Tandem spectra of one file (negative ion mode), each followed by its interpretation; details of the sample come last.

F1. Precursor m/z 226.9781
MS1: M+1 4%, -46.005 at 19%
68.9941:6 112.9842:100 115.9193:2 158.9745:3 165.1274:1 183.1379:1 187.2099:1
Likely inorganic or metal-containing ion. A better scan would help confirm this. RT 26.6 min. Energy setting: 21.5.

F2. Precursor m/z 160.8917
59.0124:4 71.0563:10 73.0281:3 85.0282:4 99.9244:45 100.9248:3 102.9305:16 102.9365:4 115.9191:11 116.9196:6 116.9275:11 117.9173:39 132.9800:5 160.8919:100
Likely inorganic or metal-containing ion. The spectrum may be mixed. RT 26.6 min. Energy setting: 21.5.

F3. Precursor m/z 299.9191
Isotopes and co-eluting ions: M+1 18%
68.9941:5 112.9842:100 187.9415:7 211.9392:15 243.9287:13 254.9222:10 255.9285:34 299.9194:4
Likely inorganic or metal-containing ion. RT 26.4 min. Energy setting: 21.5.

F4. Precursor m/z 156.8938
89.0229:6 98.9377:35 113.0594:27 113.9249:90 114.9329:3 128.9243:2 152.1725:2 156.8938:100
Likely inorganic or metal-containing ion. The spectrum may be mixed. RT 26.4 min. Energy setting: 21.5.

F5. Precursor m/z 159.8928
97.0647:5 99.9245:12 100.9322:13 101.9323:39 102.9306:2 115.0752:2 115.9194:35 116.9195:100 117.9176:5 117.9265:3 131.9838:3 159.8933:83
Likely inorganic or metal-containing ion. The spectrum may be mixed. RT 26.5 min. Energy setting: 21.5.

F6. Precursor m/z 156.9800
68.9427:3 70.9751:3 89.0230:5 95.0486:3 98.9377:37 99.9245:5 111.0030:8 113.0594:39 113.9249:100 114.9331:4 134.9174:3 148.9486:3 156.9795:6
Likely inorganic or metal-containing ion. The spectrum may be mixed. RT 26.6 min. Energy setting: 21.5.

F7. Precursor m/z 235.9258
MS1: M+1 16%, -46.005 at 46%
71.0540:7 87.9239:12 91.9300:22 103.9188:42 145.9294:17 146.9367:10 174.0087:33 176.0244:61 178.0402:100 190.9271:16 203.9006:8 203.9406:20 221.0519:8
Likely inorganic or metal-containing ion. RT 26.6 min. Energy setting: 21.5.

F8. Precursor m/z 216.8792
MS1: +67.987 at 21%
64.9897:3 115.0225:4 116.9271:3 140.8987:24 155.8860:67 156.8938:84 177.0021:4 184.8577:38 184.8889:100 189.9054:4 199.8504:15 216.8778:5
Likely inorganic or metal-containing ion. RT 26.6 min. Energy setting: 21.5.

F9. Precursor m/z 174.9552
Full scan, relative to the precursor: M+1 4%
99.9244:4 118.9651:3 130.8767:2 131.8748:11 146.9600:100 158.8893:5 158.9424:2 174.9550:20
Likely inorganic or metal-containing ion. RT 26.4 min. Energy setting: 21.5.

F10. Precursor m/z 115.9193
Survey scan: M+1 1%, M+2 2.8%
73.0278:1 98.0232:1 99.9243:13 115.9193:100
Likely inorganic or metal-containing ion. RT 26.5 min. Energy setting: 21.5.

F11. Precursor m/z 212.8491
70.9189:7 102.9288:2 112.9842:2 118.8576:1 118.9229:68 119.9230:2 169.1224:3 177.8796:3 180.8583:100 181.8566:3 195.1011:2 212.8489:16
Likely inorganic or metal-containing ion. The spectrum may be mixed. RT 26.5 min. Energy setting: 21.5.

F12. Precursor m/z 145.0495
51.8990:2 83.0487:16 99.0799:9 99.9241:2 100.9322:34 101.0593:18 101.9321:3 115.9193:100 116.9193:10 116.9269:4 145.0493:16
Likely inorganic or metal-containing ion. The spectrum may be mixed. RT 26.4 min. Energy setting: 21.5.

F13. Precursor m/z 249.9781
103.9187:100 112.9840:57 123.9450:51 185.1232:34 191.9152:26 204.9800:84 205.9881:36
Likely inorganic or metal-containing ion. The spectrum may be mixed. RT 26.6 min. Energy setting: 21.5.

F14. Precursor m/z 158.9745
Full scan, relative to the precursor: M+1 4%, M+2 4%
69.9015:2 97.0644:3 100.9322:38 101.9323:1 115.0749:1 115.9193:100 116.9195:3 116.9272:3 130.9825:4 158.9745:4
Likely inorganic or metal-containing ion. RT 26.5 min. Energy setting: 21.5.

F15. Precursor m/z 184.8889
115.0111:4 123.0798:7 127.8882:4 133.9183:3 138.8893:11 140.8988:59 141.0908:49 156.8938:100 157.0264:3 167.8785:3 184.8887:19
Precursor loses CO to 156.8938, CO2 to 140.8988. No formula scored well. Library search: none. The spectrum may be mixed. RT 26.4 min. Energy setting: 21.5.

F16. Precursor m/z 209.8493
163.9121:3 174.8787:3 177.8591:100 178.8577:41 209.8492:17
Likely inorganic or metal-containing ion. RT 26.6 min. Energy setting: 21.5.

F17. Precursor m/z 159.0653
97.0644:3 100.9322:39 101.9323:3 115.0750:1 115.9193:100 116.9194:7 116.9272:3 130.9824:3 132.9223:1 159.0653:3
Likely inorganic or metal-containing ion. The spectrum may be mixed. RT 26.5 min. Energy setting: 21.5.

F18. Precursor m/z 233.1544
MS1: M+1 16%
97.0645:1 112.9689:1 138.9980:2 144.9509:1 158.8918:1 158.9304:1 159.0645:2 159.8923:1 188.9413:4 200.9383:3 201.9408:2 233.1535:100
Likely inorganic or metal-containing ion. A better scan would help confirm this. RT 26.4 min. Energy setting: 21.5.

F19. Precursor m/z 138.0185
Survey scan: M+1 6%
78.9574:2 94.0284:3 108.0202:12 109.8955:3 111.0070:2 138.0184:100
Likely inorganic or metal-containing ion. A better scan would help confirm this. RT 26.5 min. Energy setting: 21.5.

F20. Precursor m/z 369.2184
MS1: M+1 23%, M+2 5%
55.0129:6 74.8837:5 107.9382:5 112.9841:11 183.0296:5 195.0588:6 233.1655:66(C14H21N2O-) 274.2860:6 295.1819:100(C19H23N2O-)
Ion formula probably C22H29N2O3-. A better scan would help confirm this. RT 26.5 min. Energy setting: 21.5.

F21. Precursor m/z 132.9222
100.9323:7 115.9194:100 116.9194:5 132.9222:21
Likely inorganic or metal-containing ion. A better scan would help confirm this. RT 26.4 min. Energy setting: 21.5.

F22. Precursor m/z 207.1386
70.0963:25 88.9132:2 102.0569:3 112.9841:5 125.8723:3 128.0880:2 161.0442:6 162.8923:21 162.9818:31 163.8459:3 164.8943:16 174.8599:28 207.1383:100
Ion formula C13H19O2-; adduct and structure open. Possibly formed in the source. The spectrum may be mixed. RT 26.5 min. Energy setting: 21.5.

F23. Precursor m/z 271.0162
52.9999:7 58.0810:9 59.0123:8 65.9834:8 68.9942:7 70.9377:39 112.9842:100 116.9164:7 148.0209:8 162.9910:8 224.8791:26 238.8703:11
Likely inorganic or metal-containing ion. The spectrum may be mixed. RT 26.5 min. Energy setting: 21.5.

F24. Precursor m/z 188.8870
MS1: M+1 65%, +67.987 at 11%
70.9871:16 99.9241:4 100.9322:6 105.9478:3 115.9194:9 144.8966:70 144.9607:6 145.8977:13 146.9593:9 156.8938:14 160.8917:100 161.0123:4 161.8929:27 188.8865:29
Likely inorganic or metal-containing ion. RT 26.6 min. Energy setting: 21.5.

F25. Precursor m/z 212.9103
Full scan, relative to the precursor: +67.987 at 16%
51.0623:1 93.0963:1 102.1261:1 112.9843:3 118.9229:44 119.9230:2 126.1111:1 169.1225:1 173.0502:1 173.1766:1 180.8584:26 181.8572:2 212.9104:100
Likely inorganic or metal-containing ion. RT 26.4 min. Energy setting: 21.5.

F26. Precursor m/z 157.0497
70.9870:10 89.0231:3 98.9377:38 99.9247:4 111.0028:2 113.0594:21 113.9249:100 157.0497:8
Likely inorganic or metal-containing ion. The spectrum may be mixed. RT 26.4 min. Energy setting: 21.5.

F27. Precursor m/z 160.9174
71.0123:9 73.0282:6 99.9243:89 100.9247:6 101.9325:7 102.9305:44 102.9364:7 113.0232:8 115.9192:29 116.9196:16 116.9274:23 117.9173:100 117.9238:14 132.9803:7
Likely inorganic or metal-containing ion. The spectrum may be mixed. RT 26.4 min. Energy setting: 21.5.

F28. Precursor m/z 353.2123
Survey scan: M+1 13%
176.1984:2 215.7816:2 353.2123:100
Ion formula probably C23H29O3-. A better scan would help confirm this. RT 26.6 min. Energy setting: 21.5.

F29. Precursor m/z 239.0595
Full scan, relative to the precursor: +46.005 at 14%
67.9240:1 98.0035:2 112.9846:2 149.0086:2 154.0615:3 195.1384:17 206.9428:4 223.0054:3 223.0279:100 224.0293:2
Formula candidates: C8H15O6S- 0.49; C11H12ClN2O2- 0.09. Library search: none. RT 26.5 min. Energy setting: 21.5.

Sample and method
Source: Solanum lycopersicum
Instrument: Thermo Q Exactive Plus Orbitrap
Strain: Moneymaker
Material: roots
Method: C30 reversed phase, negative mode
Extract: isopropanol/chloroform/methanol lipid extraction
Treatment: control (no waterlogging)
Sample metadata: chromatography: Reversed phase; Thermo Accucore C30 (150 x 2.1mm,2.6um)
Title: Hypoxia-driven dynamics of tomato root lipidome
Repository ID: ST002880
